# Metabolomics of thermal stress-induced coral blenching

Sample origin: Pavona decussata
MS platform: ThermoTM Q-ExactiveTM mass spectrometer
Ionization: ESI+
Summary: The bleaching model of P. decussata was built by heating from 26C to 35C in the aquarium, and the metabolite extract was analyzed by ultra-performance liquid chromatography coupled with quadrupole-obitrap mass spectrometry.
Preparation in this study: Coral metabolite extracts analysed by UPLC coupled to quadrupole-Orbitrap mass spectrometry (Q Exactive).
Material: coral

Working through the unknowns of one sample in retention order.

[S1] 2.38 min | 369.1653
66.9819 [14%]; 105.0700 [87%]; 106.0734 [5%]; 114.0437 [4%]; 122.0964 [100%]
Ranked ion formulas (unconfirmed): C17H25N2O7+ (score 0.54, explains 74%). If C17H25N2O7+: assigned ions: 122.0964 C8H12N+, 105.0700 C8H9+.

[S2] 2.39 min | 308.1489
105.0700 [84%] (C8H9+); 122.0964 [100%] (C8H12N+); 123.0998 [7%]; 137.0940 [5%]; 242.8871 [5%]; 266.1748 [5%]; 303.6724 [6%]
Likely formula C16H21NO5 ([M+H]+, ion C16H22NO5+). (p = 0.74)

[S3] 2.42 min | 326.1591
105.0702 [77%] (C8H9+); 106.0734 [7%]; 122.0965 [100%] (C8H12N+)
Best ion formula, uncertain: C16H24NO6+. (p = 0.59)

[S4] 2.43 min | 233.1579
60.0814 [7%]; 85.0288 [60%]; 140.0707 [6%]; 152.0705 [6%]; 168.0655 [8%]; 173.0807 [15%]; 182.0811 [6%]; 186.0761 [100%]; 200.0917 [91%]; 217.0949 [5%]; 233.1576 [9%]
Composition C11H22NO4+; not identified further. The selected precursor is its M+1 isotope peak.

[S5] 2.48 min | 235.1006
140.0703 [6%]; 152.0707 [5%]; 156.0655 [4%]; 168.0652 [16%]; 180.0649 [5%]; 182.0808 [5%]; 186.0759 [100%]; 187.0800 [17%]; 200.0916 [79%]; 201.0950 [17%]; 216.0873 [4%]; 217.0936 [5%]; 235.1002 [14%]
Likely formula C9H15NO6 ([M+H]+, ion C9H16NO6+). The selected precursor is its M+1 isotope peak. (p = 0.70)

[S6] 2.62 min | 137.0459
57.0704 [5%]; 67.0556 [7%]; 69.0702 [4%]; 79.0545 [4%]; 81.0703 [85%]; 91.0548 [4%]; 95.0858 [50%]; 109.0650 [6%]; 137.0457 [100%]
Composition C5H5N4O+; not identified further.

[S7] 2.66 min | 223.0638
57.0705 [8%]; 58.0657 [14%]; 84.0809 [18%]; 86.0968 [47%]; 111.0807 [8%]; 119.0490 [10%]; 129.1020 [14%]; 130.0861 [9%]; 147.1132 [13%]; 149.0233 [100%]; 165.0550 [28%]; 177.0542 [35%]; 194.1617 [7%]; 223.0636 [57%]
Low-mass fragments fit 111.0807 C7H11O+, 84.0809 C5H10N+, 58.0657 C3H8N+, 57.0705 C4H9+.

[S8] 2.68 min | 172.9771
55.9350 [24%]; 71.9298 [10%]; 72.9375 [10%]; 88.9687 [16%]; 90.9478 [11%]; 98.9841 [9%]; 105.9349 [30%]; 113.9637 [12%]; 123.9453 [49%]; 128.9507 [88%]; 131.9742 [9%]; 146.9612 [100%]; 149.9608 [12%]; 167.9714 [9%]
Likely inorganic or metal-containing ion. (p = 0.80)

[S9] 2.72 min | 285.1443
57.0703 [8%] (C4H9+); 71.0858 [10%] (C5H11+); 84.0447 [12%] (C4H6NO+); 85.1015 [6%] (C6H13+); 98.0598 [3%] (C5H8NO+); 130.0496 [7%] (C5H8NO3+); 144.0658 [5%] (C6H10NO3+); 152.0567 [47%]; 153.0602 [7%]; 159.1379 [8%] (C9H19O2+); 197.0923 [4%] (C9H13N2O3+ loss of C4H8O2); 226.1328 [5%]; 270.1211 [11%] (C12H18N2O5+•); 285.1443 [100%] (C13H21N2O5+ precursor)
Best ion formula, uncertain: C13H21N2O5+. The call may need more than this one scan. (p = 0.80).
Possible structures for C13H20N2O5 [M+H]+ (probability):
0.36 Palythene, CC=CNC1=C(OC)C(=NCC(=O)O)CC(O)(CO)C1
0.64 something else

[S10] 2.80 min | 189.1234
71.9299 [5%]; 86.0967 [88%] (C5H12N+); 88.0213 [7%]; 90.9480 [11%]; 105.9351 [6%]; 107.9927 [5%]; 123.9452 [9%]; 132.1019 [100%] (C6H14NO2+ loss of C2H3NO); 143.1179 [62%] (C7H15N2O+ loss of CH2O2); 163.9765 [9%]; 189.1257 [24%] (C8H17N2O3+ precursor)
[M+H]+ of C8H16N2O3; a weak lead is Gly-Leu, CC(C)CC(NC(=O)CN)C(=O)O or something close to it. Likely class: Carboxylic acids and derivatives. (p = 0.58).
Possible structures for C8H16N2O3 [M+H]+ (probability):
0.41 Gly-Leu, CC(C)CC(NC(=O)CN)C(=O)O
0.59 something else

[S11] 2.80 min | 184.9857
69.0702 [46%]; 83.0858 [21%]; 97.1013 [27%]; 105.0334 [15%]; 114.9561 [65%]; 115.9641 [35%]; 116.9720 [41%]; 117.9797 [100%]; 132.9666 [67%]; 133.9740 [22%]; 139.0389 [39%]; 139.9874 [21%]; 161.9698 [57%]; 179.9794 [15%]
Likely inorganic or metal-containing ion. A better scan would help confirm this. (p = 0.78)

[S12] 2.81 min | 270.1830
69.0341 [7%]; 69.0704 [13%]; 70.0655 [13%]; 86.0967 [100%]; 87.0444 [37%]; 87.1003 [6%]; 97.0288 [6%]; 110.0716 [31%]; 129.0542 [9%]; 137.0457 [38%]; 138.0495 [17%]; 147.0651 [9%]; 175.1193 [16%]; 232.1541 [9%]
Low-mass fragments fit 110.0716 C5H8N3+, 97.0288 C5H5O2+, 87.0444 C4H7O2+, 86.0967 C5H12N+, 70.0655 C4H8N+, 69.0704 C5H9+, 69.0341 C4H5O+.

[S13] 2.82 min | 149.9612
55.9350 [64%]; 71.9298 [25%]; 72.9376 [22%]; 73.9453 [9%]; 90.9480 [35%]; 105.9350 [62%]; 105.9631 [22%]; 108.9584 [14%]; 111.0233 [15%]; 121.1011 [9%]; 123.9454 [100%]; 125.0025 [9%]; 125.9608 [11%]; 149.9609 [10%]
Likely inorganic or metal-containing ion. (p = 0.80)

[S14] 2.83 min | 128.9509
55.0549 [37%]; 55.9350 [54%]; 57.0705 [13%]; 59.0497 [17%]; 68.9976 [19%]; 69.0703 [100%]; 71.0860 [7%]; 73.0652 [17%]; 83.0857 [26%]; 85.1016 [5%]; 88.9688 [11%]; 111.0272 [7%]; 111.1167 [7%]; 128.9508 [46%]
Best ion formula, uncertain: C2H3Cl2O2+. The call may need more than this one scan. Much of the strong signal is not assigned to this ion.

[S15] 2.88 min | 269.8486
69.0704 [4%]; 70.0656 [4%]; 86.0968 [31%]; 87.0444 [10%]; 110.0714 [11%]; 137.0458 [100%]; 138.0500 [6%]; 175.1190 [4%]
Not annotated.

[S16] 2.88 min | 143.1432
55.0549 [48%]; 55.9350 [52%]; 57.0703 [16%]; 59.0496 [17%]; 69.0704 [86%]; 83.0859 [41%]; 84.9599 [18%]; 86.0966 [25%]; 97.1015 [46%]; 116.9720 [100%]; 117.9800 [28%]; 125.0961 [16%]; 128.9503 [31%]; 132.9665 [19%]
Precursor loses C2H6O to 97.1015. Low-mass fragments fit 97.1015 C7H13+, 86.0966 C5H12N+, 83.0859 C6H11+, 69.0704 C5H9+, 59.0496 C3H7O+, 57.0703 C4H9+, 55.0549 C4H7+.

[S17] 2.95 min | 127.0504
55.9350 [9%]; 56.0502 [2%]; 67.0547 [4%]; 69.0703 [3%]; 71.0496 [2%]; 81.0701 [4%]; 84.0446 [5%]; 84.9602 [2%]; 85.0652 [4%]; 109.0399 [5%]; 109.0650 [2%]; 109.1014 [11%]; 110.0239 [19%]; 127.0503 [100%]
Likely formula C5H6N2O2 ([M+H]+, ion C5H7N2O2+).

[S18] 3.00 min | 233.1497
56.0502 [6%] (C3H6N+); 74.0605 [100%] (C3H8NO+); 86.0967 [10%] (C5H12N+); 132.1019 [29%] (C6H14NO2+); 186.0765 [5%]; 187.1441 [15%] (C9H19N2O2+ loss of CH2O2); 200.0914 [9%]; 215.1387 [10%] (C10H19N2O3+ loss of H2O); 233.1501 [22%] (C10H21N2O4+ precursor)
Likely formula C10H20N2O4 ([M+H]+, ion C10H21N2O4+). (p = 0.98).
Possible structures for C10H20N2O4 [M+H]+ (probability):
0.30 Threonylleucine, CC(C)CC(NC(=O)C(N)C(C)O)C(=O)O
0.10 Thr-Ile, CCC(C)C(NC(=O)C(N)C(C)O)C(=O)O
0.60 something else

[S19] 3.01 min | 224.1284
72.0812 [5%] (C4H10N+); 84.0810 [13%] (C5H10N+); 86.0968 [100%] (C5H12N+); 115.0393 [5%] (C5H7O3+); 126.0374 [28%]; 129.1023 [13%]; 130.0862 [21%] (C6H12NO2+ loss of C6H6O); 147.1128 [39%]; 149.0231 [20%]; 159.1129 [22%]; 165.0546 [17%] (C9H9O3+ loss of C3H9N); 177.0549 [8%]; 187.1080 [5%]; 224.1281 [61%] (C12H18NO3+ precursor)
Best ion formula, uncertain: C12H18NO3+. The call may need more than this one scan. (p = 0.69)

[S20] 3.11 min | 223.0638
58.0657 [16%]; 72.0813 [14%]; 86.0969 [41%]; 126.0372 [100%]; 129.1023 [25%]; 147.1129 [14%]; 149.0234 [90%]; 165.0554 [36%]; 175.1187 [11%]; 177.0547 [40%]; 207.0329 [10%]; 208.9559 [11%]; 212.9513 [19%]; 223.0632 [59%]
Low-mass fragments fit 58.0657 C3H8N+.

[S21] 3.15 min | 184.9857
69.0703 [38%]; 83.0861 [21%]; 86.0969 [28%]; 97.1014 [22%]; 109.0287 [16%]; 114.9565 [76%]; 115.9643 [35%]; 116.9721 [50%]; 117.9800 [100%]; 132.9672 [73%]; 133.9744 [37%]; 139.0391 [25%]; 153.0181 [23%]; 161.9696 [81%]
Likely inorganic or metal-containing ion. (p = 0.80)

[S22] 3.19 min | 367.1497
144.0805 [37%] (C10H10N+); 156.0807 [22%] (C11H10N+); 188.0704 [30%] (C11H10NO2+); 202.0862 [28%] (C12H12NO2+); 205.0968 [15%] (C11H13N2O2+); 229.0970 [63%] (C13H13N2O2+); 230.0810 [100%] (C13H12NO3+); 247.1075 [87%] (C13H15N2O3+); 254.0810 [14%] (C15H12NO3+); 258.1123 [21%] (C15H16NO3+); 276.1225 [19%] (C15H18NO4+ loss of C2H5NO3); 332.1121 [38%] (C17H18NO6+ loss of H2O + NH3); 350.1225 [24%]; 367.1498 [65%] (C17H23N2O7+ precursor)
Likely 1-beta-D-Glucopyranosyl-L-tryptophan, NC(Cc1cn(C2OC(CO)C(O)C(O)C2O)c2ccccc12)C(=O)O or a close isomer (C17H22N2O7, [M+H]+). (p = 0.75).
Possible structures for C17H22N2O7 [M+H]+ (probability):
0.30 Tryptophan 2-C-mannoside, NC(Cc1c(C2OC(CO)C(O)C(O)C2O)[nH]c2ccccc12)C(=O)O
0.12 O=C(O)C1Cc2c([nH]c3ccccc23)C(C(O)C(O)C(O)C(O)CO)N1
0.10 1-beta-D-Glucopyranosyl-L-tryptophan, NC(Cc1cn(C2OC(CO)C(O)C(O)C2O)c2ccccc12)C(=O)O
0.48 something else

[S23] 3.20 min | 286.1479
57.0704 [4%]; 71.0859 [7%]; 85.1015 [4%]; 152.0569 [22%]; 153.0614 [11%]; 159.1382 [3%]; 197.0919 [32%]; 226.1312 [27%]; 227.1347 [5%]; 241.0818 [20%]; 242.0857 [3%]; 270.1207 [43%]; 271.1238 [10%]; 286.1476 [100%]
Likely Palythene, CC=CNC1=C(OC)C(=NCC(=O)O)CC(O)(CO)C1 (C13H20N2O5, [M+H]+). Likely class: Carboxylic acids and derivatives. The selected precursor is its M+1 isotope peak. (p = 0.84)

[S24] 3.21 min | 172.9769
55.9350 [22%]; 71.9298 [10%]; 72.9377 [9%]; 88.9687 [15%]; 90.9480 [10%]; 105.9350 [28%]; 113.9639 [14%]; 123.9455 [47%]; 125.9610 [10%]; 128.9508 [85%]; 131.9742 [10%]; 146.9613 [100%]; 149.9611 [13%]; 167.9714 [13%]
Likely inorganic or metal-containing ion. (p = 0.80)

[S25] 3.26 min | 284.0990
152.0567 [100%] (C5H6N5O+); 197.0920 [16%] (C9H13N2O3+ loss of CHN3O2); 226.1313 [20%]; 241.0817 [14%]; 270.1209 [34%]
Likely formula C10H13N5O5 ([M+H]+, ion C10H14N5O5+). (p = 0.84).
Possible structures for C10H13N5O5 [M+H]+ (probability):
0.30 Guanosine, Nc1nc2c(ncn2C2OC(CO)C(O)C2O)c(=O)[nH]1
0.04 Crotonoside, Nc1nc(O)nc2c1ncn2C1OC(CO)C(O)C1O
0.66 something else

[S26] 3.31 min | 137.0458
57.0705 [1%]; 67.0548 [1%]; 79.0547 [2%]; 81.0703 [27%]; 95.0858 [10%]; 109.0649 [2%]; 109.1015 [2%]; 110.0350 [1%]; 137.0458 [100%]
Composition C5H5N4O+; not identified further.

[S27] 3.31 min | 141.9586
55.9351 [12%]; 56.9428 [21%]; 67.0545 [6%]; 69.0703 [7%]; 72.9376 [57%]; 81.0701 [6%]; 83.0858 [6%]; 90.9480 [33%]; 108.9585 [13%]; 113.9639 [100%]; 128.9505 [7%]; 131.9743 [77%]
Likely inorganic or metal-containing ion. (p = 0.80)

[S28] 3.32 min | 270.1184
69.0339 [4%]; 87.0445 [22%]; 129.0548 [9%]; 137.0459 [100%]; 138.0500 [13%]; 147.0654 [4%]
Low-mass fragments fit 137.0459 C5H5N4O+, 87.0445 C4H7O2+.

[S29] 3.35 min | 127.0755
55.9351 [50%]; 57.0704 [9%] (C4H9+ loss of C3H2O2); 67.0547 [28%] (C5H7+ loss of C2H4O2); 69.0702 [12%] (C5H9+ loss of C2H2O2); 71.0495 [11%] (C4H7O+ loss of C3H4O); 79.0547 [11%] (C6H7+ loss of CH4O2); 81.0703 [100%] (C6H9+ loss of CH2O2); 83.0859 [7%] (C6H11+ loss of CO2); 84.9600 [16%]; 85.0652 [17%] (C5H9O+ loss of C2H2O); 109.0648 [25%] (C7H9O+ loss of H2O); 109.1015 [57%]; 113.0191 [7%]; 127.0751 [16%] (C7H11O2+ precursor)
Likely formula C7H10O2 ([M+H]+, ion C7H11O2+). (p = 0.86)
